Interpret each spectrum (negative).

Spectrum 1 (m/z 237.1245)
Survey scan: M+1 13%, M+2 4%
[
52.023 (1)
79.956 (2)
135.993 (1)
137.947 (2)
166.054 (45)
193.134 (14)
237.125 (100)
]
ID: Ion formula probably C12H17N2O3-. This scan alone may not settle the call. RT 4.0 min. CE 35.

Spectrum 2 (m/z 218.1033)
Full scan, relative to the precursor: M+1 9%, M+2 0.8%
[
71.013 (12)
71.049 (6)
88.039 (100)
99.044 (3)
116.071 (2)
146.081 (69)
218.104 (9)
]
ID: C9H17NO5, seen as [M-H]-; assigned to pantothenic acid, CC(C)(CO)C(O)C(=O)NCCC(=O)O. RT 4.1 min. CE 35.

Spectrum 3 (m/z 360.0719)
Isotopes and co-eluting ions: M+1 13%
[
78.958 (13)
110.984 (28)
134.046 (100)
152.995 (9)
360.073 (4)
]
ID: [M-H]- of C11H16N5O7P, probably COP(=O)(O)OCC1OC(n2cnc3c(N)ncnc32)C(O)C1O. Class: Purine nucleotides. Estimated probability 0.72. RT 4.1 min. CE 35.
Assigned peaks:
134.046 C4H8NO4-
360.073 C11H15N5O7P- precursor
Ranked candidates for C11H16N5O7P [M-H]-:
0.72 COP(=O)(O)OCC1OC(n2cnc3c(N)ncnc32)C(O)C1O
0.03 COP(=O)(O)OC1C(CO)OC(n2cnc3c(N)ncnc32)C1O
0.25 not listed

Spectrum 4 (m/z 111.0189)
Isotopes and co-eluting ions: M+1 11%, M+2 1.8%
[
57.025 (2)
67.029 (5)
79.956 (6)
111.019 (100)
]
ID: Reads as inorganic or metal-containing ion. This scan alone may not settle the call. Estimated probability 0.78. RT 4.2 min. CE 35.

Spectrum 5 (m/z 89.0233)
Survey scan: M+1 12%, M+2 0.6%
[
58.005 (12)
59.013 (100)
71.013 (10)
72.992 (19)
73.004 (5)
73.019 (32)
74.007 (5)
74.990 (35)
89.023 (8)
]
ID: Losses from the precursor: H2O to 71.013, CH2O to 59.013. RT 4.2 min. CE 35.

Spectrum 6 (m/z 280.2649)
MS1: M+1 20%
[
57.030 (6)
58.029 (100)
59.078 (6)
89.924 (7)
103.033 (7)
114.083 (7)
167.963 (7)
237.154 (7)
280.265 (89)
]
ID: Ion formula probably C18H34NO-. RT 4.2 min. CE 35.

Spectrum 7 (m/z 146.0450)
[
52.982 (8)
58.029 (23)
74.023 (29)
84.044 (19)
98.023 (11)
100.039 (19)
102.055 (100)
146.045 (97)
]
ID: Losses from the precursor: CO2 to 102.055, CH2O2 to 100.039. RT 4.3 min. CE 35.

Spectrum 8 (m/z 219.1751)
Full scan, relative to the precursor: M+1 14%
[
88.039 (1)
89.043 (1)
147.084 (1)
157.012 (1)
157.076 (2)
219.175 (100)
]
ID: The ion is C15H23O-. This scan alone may not settle the call. RT 4.3 min. CE 35.

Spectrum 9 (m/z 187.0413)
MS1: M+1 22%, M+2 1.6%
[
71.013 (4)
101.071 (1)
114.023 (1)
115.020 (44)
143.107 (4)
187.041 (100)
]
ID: Tentative formulas, best first: C11H7O3-, score 0.42. RT 4.3 min. CE 35.

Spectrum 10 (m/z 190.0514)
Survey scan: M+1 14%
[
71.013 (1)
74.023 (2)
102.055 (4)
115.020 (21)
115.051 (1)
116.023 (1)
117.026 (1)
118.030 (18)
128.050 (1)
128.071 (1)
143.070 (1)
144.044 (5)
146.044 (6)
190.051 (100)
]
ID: Ion formula probably C10H8NO3-. Estimated probability 0.73. RT 4.4 min. CE 35.
Assigned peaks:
118.030 C7H4NO- (C3H4O2 lost)
190.051 C10H8NO3- precursor

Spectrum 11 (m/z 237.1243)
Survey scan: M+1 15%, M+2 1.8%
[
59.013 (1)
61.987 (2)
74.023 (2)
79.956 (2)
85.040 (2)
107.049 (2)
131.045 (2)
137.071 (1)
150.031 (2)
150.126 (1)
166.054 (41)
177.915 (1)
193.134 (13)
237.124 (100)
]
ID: Ion formula probably C12H17N2O3-. This scan alone may not settle the call. RT 4.4 min. CE 35.

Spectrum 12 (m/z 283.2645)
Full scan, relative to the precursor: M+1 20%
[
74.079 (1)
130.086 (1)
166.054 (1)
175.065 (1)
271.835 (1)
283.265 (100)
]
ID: Ion formula probably C18H35O2-. RT 4.5 min. CE 35.

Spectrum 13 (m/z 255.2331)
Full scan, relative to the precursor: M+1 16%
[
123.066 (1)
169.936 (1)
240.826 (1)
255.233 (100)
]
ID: Ion formula probably C16H31O2-. RT 4.6 min. CE 35.

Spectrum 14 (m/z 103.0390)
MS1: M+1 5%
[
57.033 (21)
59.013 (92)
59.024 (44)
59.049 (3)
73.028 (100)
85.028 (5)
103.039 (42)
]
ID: Losses from the precursor: CH2O to 73.028, CH2O2 to 57.033. RT 4.8 min. CE 35.

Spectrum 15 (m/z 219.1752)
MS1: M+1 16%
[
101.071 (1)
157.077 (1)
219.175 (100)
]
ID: Ion formula probably C15H23O-. This scan alone may not settle the call. RT 4.8 min. CE 35.

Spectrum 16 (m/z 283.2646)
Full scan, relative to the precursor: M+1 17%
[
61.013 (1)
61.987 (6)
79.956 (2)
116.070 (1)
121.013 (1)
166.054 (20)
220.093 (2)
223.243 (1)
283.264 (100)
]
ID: Ion formula probably C18H35O2-. RT 5.0 min. CE 35.

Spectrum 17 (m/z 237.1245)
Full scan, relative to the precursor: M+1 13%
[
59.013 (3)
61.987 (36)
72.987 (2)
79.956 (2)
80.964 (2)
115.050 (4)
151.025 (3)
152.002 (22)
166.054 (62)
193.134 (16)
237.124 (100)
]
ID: Ion formula probably C12H17N2O3-. This scan alone may not settle the call. RT 5.0 min. CE 35.

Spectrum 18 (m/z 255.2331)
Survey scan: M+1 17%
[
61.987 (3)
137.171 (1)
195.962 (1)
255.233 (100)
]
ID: Ion formula probably C16H31O2-. RT 5.0 min. CE 35.

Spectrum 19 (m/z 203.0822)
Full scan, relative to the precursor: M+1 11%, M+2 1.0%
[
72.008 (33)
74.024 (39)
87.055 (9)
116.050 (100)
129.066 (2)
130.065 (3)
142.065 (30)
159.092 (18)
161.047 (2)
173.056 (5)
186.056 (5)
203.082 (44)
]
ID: Ion formula probably C11H11N2O2-. The call may need more than this one scan. RT 5.0 min. CE 35.

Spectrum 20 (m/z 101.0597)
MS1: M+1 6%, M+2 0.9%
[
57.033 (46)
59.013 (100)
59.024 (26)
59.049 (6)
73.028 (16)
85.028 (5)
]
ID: Losses from the precursor: C2H4 to 73.028, C3H6 to 59.013. RT 5.2 min. CE 35.

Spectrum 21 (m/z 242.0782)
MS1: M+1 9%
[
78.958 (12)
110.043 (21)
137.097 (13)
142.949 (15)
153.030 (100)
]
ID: The ion is C9H12N3O5-. This scan alone may not settle the call. RT 5.3 min. CE 35.

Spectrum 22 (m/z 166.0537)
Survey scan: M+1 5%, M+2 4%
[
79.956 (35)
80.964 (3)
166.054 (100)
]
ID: Reads as inorganic or metal-containing ion. This scan alone may not settle the call. Estimated probability 0.76. RT 5.3 min. CE 35.

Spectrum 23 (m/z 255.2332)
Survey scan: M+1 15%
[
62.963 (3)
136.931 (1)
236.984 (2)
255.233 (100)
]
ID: C16H31O2-; most likely C16H32O2 as [M-H]-. No structure assigned. RT 5.4 min. CE 35.

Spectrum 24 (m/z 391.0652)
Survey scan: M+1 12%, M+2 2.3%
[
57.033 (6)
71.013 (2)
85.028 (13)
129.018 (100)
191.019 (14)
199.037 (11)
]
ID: Not annotated. RT 5.5 min. CE 35.

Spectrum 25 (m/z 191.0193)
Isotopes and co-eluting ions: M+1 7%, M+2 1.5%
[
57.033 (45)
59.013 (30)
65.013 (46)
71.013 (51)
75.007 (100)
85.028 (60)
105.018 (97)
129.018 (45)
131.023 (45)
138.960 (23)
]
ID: Ion formula probably C6H7O7-. This scan alone may not settle the call. RT 5.6 min. CE 35.

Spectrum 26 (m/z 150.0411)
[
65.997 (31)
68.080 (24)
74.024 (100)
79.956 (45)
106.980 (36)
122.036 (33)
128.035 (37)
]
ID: Ion formula probably C4H8NO5-. Some main peaks are unassigned, so the spectrum may be mixed. RT 5.7 min. CE 35.

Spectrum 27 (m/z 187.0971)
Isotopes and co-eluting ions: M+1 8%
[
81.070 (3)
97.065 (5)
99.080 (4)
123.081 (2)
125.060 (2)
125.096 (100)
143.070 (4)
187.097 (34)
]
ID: The ion is C9H15O4-. This scan alone may not settle the call. RT 5.7 min. CE 35.

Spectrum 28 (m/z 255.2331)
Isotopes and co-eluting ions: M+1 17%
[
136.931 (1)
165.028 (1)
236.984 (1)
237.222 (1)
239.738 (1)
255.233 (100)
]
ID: Ion formula probably C16H31O2-. RT 5.9 min. CE 35.

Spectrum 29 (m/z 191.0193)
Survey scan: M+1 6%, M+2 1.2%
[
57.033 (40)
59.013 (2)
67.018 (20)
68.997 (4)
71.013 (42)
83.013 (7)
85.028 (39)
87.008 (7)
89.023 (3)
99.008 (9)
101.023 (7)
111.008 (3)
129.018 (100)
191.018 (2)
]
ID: The ion is C6H7O7-. RT 6.0 min. CE 35.

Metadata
Sample origin: Mus musculus
Acquired on: Thermo Q Exactive Orbitrap
Material: fetal heart
Time: embryonic day 10
Treatment: 13C-glucose infusion of dam for 3 hours
Health: diabetic pregnancy (hyperglycemic)
Genotype: Akita diabetic dam
Run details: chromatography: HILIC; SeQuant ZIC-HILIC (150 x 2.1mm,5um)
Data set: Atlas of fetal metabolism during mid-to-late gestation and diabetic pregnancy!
